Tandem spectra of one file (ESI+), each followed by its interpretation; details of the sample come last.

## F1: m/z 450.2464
60.056 <9> 70.065 <48>(C4H8N+) 72.081 <10>(C4H10N+)
84.044 <11>(C4H6NO+) 84.081 <25>(C5H10N+) 86.097 <12>(C5H12N+)
100.051 <10>(C3H6N3O+) 110.071 <12>(C5H8N3+) 112.087 <9>(C5H10N3+)
115.087 <12>(C5H11N2O+) 116.071 <17>(C5H10NO2+) 120.081 <96>(C8H10N+)
129.102 <10>(C6H13N2O+) 158.093 <17>(C6H12N3O2+) 175.119 <13>(C6H15N4O2+)
191.119 <10>(C11H15N2O+) 215.114 <7>(C8H15N4O3+) 450.247 <100>(precursor)
Call: Ion formula probably C20H32N7O5+. Class: Polypeptides. Estimated probability 0.63. Observed at 40 s.
Possible structures for C20H31N7O5 [M+H]+ (probability): phenylalanylglutaminylarginine, NC(=O)CCC(NC(=O)C(N)Cc1ccccc1)C(=O)NC(CCCN=C(N)N)C(=O)O 0.05; CC(NC(=O)C(N)Cc1ccccc1)C(=O)NCC(=O)NC(CCCNC(=N)N)C(=O)O (in silico) 0.04; CC(N)C(=O)NC(Cc1ccccc1)C(=O)NCC(=O)NC(CCCNC(=N)N)C(=O)O (in silico) 0.03; not listed 0.88

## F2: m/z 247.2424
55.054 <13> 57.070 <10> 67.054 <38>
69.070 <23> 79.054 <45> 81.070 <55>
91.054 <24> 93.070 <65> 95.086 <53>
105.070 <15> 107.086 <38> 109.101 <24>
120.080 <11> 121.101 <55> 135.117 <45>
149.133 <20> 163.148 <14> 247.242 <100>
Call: Tentative formulas, best first: C18H31+ (score 0.87, explains 97%). If C18H31+: peaks explained: 163.148 C12H19+, 149.133 C11H17+, 135.117 C10H15+, 121.101 C9H13+, 109.101 C8H13+, 107.086 C8H11+, 105.070 C8H9+, 95.086 C7H11+, 93.070 C7H9+, 91.054 C7H7+, 81.070 C6H9+, 79.054 C6H7+, 69.070 C5H9+, 67.054 C5H7+, 57.070 C4H9+, 55.054 C4H7+. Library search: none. Observed at 9 s.

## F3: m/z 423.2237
56.050 <4>(C3H6N+) 70.065 <22>(C4H8N+) 72.081 <5>(C4H10N+)
84.044 <12>(C4H6NO+) 84.081 <100>(C5H10N+) 86.096 <8>(C5H12N+)
102.055 <6>(C4H8NO2+) 110.072 <12>(C5H8N3+) 120.081 <36>(C8H10N+)
127.086 <4>(C6H11N2O+) 129.102 <43>(C6H13N2O+) 130.086 <13>(C6H12NO2+)
136.076 <8>(C8H10NO+) 147.113 <11>(C6H15N2O2+) 240.134 <6>(C11H18N3O3+)
277.118 <4>(C14H17N2O4+) 405.214 <13>(C20H29N4O5+ loss of H2O) 423.224 <33>(precursor)
Call: [M+H]+ of C20H30N4O6; a weak lead is glutamylphenylalanyllysine, NCCCCC(NC(=O)C(Cc1ccccc1)NC(=O)C(N)CCC(=O)O)C(=O)O or something close to it. Estimated probability 0.56. Observed at 46 s.
Possible structures for C20H30N4O6 [M+H]+ (probability): glutamylphenylalanyllysine, NCCCCC(NC(=O)C(Cc1ccccc1)NC(=O)C(N)CCC(=O)O)C(=O)O 0.56; Lys-Glu-Phe, NCCCCC(N)C(=O)NC(CCC(=O)O)C(=O)NC(Cc1ccccc1)C(=O)O 0.07; Glu-Lys-Phe, NCCCCC(NC(=O)C(N)CCC(=O)O)C(=O)NC(Cc1ccccc1)C(=O)O 0.04; not listed 0.33

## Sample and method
Sample origin: Mus musculus
Acquired on: Q Exactive
This injection: health: healthy; treatment: uninfected control; method: reverse phase C8, positive ESI, Q Exactive Plus, ddMS2; material: cecum tissue; time: 89 days post infection
Data set: Mice GIMap Large-Intestine Positive
